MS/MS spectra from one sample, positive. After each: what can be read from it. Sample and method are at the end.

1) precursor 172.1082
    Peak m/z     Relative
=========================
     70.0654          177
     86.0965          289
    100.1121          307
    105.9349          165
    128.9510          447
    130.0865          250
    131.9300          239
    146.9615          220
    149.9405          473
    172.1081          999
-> Ion formula probably C7H14N3O2+. This ion alone may not settle the call. Retention time: 0.4 min.

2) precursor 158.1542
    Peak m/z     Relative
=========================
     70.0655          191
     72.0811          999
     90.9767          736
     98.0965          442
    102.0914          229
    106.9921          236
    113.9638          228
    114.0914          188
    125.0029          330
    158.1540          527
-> Likely formula C9H19NO ([M+H]+, ion C9H20NO+). Retention time: 4.5 min.

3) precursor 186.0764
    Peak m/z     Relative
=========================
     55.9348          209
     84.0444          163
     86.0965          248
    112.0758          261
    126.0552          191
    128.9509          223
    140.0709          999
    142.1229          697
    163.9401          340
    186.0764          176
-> Ion formula probably C8H12NO4+. A better scan would help confirm this. Confidence 0.73. Retention time: 0.4 min.
Peak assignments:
m/z 84.0444 C4H6NO+
m/z 86.0965 C5H12N+
m/z 112.0758 C6H10NO+
m/z 126.0552 C6H8NO2+
m/z 140.0709 C7H10NO2+
m/z 186.0764 C8H12NO4+ precursor

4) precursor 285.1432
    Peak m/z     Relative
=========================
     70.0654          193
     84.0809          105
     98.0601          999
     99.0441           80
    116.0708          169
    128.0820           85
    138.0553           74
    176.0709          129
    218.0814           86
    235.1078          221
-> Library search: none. Formula: undetermined. Low-mass fragments fit 138.0553 C7H8NO2+, 128.0820 C5H10N3O+, 116.0708 C5H10NO2+, 99.0441 C5H7O2+, 98.0601 C5H8NO+, 84.0809 C5H10N+, 70.0654 C4H8N+. Retention time: 0.5 min.

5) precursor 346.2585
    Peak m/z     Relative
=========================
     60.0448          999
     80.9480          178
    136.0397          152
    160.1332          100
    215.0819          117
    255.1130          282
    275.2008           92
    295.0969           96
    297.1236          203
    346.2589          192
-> Ion formula probably C18H36NO5+. Confidence 0.54. Retention time: 3.3 min.
Peak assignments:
m/z 60.0448 C2H6NO+
m/z 136.0397 C7H6NO2+
m/z 160.1332 C8H18NO2+
m/z 275.2008 C18H27O2+
m/z 346.2589 C18H36NO5+ precursor

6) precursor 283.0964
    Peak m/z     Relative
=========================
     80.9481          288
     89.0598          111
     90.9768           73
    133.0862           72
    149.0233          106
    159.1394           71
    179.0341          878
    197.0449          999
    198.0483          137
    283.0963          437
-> Likely formula C17H14O4 ([M+H]+, ion C17H15O4+). Retention time: 4.3 min.

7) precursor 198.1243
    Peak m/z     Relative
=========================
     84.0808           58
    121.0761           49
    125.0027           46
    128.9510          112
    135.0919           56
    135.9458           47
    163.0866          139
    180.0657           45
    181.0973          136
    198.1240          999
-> Ion formula probably C9H16N3O2+. Confidence 0.90. Retention time: 0.4 min.
Peak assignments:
m/z 84.0808 C5H10N+
m/z 121.0761 C7H9N2+
m/z 135.0919 C8H11N2+
m/z 163.0866 C9H11N2O+
m/z 181.0973 C9H13N2O2+
m/z 198.1240 C9H16N3O2+ precursor

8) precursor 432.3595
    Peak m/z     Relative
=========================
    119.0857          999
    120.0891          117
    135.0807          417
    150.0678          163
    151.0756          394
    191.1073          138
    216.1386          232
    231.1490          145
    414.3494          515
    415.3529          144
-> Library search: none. Formula candidates: C26H46N3O2+ (79% of fragment height). If right, neutral C26H45N3O2, [M+H]+. If C26H46N3O2+: peaks explained: 414.3494 C26H44N3O+, 231.1490 C14H19N2O+, 216.1386 C14H18NO+, 191.1073 C12H15O2+, 151.0756 C9H11O2+, 135.0807 C9H11O+, 119.0857 C9H11+. Mass differences fit H2O to 414.3494. Retention time: 7.1 min.

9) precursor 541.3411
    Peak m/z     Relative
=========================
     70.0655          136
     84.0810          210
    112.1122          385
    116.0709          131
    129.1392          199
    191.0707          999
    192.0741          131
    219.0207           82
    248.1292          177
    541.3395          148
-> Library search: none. Formula: undetermined. Low-mass fragments fit 129.1392 C7H17N2+, 116.0709 C5H10NO2+, 112.1122 C7H14N+, 84.0810 C5H10N+, 70.0655 C4H8N+. Retention time: 2.5 min.

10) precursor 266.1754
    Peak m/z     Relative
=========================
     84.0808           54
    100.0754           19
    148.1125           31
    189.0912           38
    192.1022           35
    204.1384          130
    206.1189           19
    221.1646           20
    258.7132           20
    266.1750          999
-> Likely formula C15H23NO3 ([M+H]+, ion C15H24NO3+). Confidence 0.88. Retention time: 2.3 min.
Possible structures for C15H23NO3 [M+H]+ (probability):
44% oxprenolol, C=CCOc1ccccc1OCC(O)CNC(C)C
4% CC1CCC(c2ccoc2)N2C1CCC(C)(O)C2O
52% something else
Peak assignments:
m/z 84.0808 C5H10N+
m/z 100.0754 C5H10NO+
m/z 148.1125 C10H14N+
m/z 189.0912 C12H13O2+
m/z 192.1022 C11H14NO2+
m/z 204.1384 C13H18NO+
m/z 266.1750 C15H24NO3+ precursor

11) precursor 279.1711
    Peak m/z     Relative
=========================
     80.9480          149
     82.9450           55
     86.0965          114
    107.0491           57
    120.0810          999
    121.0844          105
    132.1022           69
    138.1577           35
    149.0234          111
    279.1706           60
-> [M+H]+ of C15H22N2O3; a weak lead is H-Phe-Leu-OH, CC(C)CC(NC(=O)C(N)Cc1ccccc1)C(=O)O or something close to it. Class: Carboxylic acids and derivatives. Confidence 0.53. Retention time: 3.0 min.
Peak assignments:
m/z 86.0965 C5H12N+
m/z 107.0491 C7H7O+
m/z 120.0810 C8H10N+
m/z 132.1022 C6H14NO2+
m/z 149.0234 C8H5O3+
m/z 279.1706 C15H23N2O3+ precursor

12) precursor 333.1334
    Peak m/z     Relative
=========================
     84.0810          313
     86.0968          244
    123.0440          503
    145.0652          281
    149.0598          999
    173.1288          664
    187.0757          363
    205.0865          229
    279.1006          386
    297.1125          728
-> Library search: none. Formula: undetermined. Mass differences fit 2 H2O to 297.1125, C6H10O4 to 187.0757. Low-mass fragments fit 173.1288 C8H17N2O2+, 123.0440 C7H7O2+, 86.0968 C5H12N+, 84.0810 C5H10N+. Retention time: 2.6 min.

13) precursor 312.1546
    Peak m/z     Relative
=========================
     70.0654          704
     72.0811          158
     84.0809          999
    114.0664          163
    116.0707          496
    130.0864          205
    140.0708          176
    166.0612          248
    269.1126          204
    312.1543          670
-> Ion formula probably C14H22N3O5+. This ion alone may not settle the call. Confidence 0.67. Retention time: 0.5 min.
Peak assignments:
m/z 70.0654 C4H8N+
m/z 72.0811 C4H10N+
m/z 84.0809 C5H10N+
m/z 114.0664 C4H8N3O+
m/z 116.0707 C5H10NO2+
m/z 130.0864 C6H12NO2+
m/z 140.0708 C7H10NO2+
m/z 166.0612 C7H8N3O2+
m/z 269.1126 C12H17N2O5+
m/z 312.1543 C14H22N3O5+ precursor

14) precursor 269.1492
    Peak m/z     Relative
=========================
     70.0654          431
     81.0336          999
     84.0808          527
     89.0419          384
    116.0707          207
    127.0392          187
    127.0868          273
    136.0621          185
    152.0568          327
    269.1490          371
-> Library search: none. Formula candidates: C13H21N2O4+ (67% of fragment height). Low-mass fragments fit 136.0621 C5H6N5+, 127.0868 C6H11N2O+, 127.0392 C6H7O3+, 116.0707 C5H10NO2+, 84.0808 C5H10N+, 81.0336 C5H5O+, 70.0654 C4H8N+. Retention time: 0.5 min.

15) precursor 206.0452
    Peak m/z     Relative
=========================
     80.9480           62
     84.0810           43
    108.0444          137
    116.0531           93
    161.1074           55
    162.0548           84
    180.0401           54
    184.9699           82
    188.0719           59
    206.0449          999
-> Ion formula probably C10H8NO4+. A better scan would help confirm this. Retention time: 0.7 min.

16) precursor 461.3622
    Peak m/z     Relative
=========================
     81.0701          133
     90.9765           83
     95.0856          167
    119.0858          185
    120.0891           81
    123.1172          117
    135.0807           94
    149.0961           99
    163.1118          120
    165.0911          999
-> [M+H]+ of C29H48O4; a weak lead is 13'-carboxy-alpha-tocopherol, Cc1c(C)c2c(c(C)c1O)CCC(C)(CCCC(C)CCCC(C)CCCC(C)C(=O)O)O2 or something close to it. Class: Prenol lipids. Confidence 0.53. Retention time: 6.0 min.
Possible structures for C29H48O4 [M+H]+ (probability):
53% 13'-carboxy-alpha-tocopherol, Cc1c(C)c2c(c(C)c1O)CCC(C)(CCCC(C)CCCC(C)CCCC(C)C(=O)O)O2
47% something else
Peak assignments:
m/z 81.0701 C6H9+
m/z 95.0856 C7H11+
m/z 119.0858 C9H11+
m/z 123.1172 C9H15+
m/z 135.0807 C9H11O+
m/z 149.0961 C10H13O+
m/z 163.1118 C11H15O+
m/z 165.0911 C10H13O2+

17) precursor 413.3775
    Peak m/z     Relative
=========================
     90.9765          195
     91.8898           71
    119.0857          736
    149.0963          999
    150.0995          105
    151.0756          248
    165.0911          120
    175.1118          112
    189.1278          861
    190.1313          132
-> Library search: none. Formula candidates: C29H49O+ (52% of fragment height). If C29H49O+: main product ions: 189.1278 C13H17O+, 175.1118 C12H15O+, 149.0963 C10H13O+, 119.0857 C9H11+. Retention time: 6.6 min.

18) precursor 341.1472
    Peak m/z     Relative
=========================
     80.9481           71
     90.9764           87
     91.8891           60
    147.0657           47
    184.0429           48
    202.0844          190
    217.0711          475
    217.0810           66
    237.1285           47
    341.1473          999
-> Likely formula C17H22N2O4 ([M+Na]+, ion C17H22N2NaO4+). This ion alone may not settle the call. Confidence 0.89. Retention time: 3.2 min.
Peak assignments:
m/z 147.0657 C6H11O4+
m/z 202.0844 C10H13NNaO2+
m/z 217.0711 C10H12NNaO3+•
m/z 341.1473 C17H22N2NaO4+ precursor

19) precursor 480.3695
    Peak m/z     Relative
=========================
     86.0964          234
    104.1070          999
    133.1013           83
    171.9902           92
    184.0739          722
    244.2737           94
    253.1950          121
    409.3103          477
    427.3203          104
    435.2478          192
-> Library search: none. Formula candidates: C28H50NO5+ (63% of fragment height). If C28H50NO5+: fragment formulas: 427.3203 C28H43O3+, 409.3103 C28H41O2+, 253.1950 C19H25+, 133.1013 C10H13+, 104.1070 C5H14NO+, 86.0964 C5H12N+. Retention time: 5.0 min.

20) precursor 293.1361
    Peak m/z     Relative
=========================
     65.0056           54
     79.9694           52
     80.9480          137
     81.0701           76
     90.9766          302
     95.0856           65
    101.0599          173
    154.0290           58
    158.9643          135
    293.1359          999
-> The ion is C14H22NaO5+. This ion alone may not settle the call. Retention time: 3.4 min.

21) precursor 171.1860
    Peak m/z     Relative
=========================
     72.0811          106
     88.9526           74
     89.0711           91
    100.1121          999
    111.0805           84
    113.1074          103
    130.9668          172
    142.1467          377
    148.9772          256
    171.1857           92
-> Likely formula C10H22N2 ([M+H]+, ion C10H23N2+). Confidence 0.85. Retention time: 2.5 min.
Peak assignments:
m/z 72.0811 C4H10N+
m/z 100.1121 C6H14N+
m/z 113.1074 C6H13N2+
m/z 171.1857 C10H23N2+ precursor

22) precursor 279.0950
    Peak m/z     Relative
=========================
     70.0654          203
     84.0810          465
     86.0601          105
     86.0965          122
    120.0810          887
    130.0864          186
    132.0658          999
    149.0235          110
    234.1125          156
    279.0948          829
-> Ion formula probably C11H16N2NaO5+. This ion alone may not settle the call. Confidence 0.75. Retention time: 0.5 min.
Peak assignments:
m/z 70.0654 C4H8N+
m/z 84.0810 C5H10N+
m/z 86.0601 C4H8NO+
m/z 86.0965 C5H12N+
m/z 120.0810 C8H10N+
m/z 130.0864 C6H12NO2+
m/z 132.0658 C5H10NO3+
m/z 149.0235 C8H5O3+
m/z 279.0948 C11H16N2NaO5+ precursor

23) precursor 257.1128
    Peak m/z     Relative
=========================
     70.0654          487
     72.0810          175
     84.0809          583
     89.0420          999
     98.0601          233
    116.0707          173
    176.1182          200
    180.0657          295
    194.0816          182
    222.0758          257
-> Ion formula probably C11H17N2O5+. This ion alone may not settle the call. Confidence 0.84. Retention time: 0.4 min.
Peak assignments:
m/z 70.0654 C4H8N+
m/z 72.0810 C4H10N+
m/z 84.0809 C5H10N+
m/z 98.0601 C5H8NO+
m/z 116.0707 C5H10NO2+
m/z 180.0657 C9H10NO3+
m/z 194.0816 C10H12NO3+
m/z 222.0758 C11H12NO4+

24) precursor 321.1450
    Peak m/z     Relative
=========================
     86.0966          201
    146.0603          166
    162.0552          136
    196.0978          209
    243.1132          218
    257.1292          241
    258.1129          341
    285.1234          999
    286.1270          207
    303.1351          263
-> Likely formula C16H20N2O5 ([M+H]+, ion C16H21N2O5+). Confidence 0.85. Retention time: 3.0 min.
Peak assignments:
m/z 86.0966 C5H12N+
m/z 146.0603 C9H8NO+
m/z 162.0552 C9H8NO2+
m/z 196.0978 C10H14NO3+
m/z 243.1132 C14H15N2O2+
m/z 257.1292 C15H17N2O2+
m/z 258.1129 C15H16NO3+
m/z 285.1234 C16H17N2O3+
m/z 303.1351 C16H19N2O4+

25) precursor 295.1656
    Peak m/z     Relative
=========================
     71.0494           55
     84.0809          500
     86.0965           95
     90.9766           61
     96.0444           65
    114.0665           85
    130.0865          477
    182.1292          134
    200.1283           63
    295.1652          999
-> Ion formula probably C15H23N2O4+. Class: Carboxylic acids and derivatives. A better scan would help confirm this. Confidence 0.88. Retention time: 0.7 min.
Peak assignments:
m/z 71.0494 C4H7O+
m/z 84.0809 C5H10N+
m/z 86.0965 C5H12N+
m/z 96.0444 C5H6NO+
m/z 130.0865 C6H12NO2+
m/z 200.1283 C10H18NO3+
m/z 295.1652 C15H23N2O4+ precursor

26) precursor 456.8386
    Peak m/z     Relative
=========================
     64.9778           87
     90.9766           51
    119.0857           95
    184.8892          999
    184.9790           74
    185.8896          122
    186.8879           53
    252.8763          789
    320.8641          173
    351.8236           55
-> Likely inorganic or metal-containing ion. Confidence 0.80. Retention time: 8.2 min.

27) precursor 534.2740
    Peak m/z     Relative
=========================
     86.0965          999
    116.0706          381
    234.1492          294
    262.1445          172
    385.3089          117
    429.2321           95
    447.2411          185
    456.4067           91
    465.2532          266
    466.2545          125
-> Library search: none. Formula: undetermined. Low-mass fragments fit 116.0706 C5H10NO2+, 86.0965 C5H12N+. Retention time: 3.9 min.

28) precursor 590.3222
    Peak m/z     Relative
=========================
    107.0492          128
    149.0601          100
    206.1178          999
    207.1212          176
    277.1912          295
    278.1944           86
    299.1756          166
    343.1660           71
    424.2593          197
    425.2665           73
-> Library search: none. Formula: undetermined. Low-mass fragments fit 107.0492 C7H7O+. Retention time: 3.5 min.

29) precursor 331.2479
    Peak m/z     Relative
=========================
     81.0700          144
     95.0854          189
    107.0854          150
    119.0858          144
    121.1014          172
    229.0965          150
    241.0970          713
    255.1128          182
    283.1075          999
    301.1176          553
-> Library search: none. Formula: undetermined. Low-mass fragments fit 121.1014 C9H13+, 119.0858 C9H11+, 107.0854 C8H11+, 95.0854 C7H11+, 81.0700 C6H9+. Retention time: 3.2 min.

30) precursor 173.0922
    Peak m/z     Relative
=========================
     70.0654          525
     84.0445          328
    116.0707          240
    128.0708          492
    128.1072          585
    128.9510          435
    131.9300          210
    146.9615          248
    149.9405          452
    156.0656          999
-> Likely formula C7H12N2O3 ([M+H]+, ion C7H13N2O3+). Confidence 0.75. Retention time: 0.3 min.
Peak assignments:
m/z 70.0654 C4H8N+
m/z 84.0445 C4H6NO+
m/z 116.0707 C5H10NO2+
m/z 128.0708 C6H10NO2+
m/z 156.0656 C7H10NO3+

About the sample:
Organism or sample type: Mus musculus
Instrument: Q Exactive
Run details: material: feces
Data set: Mono-Colonized GF Reporter Mice
Keywords: Germ-free, Mouse
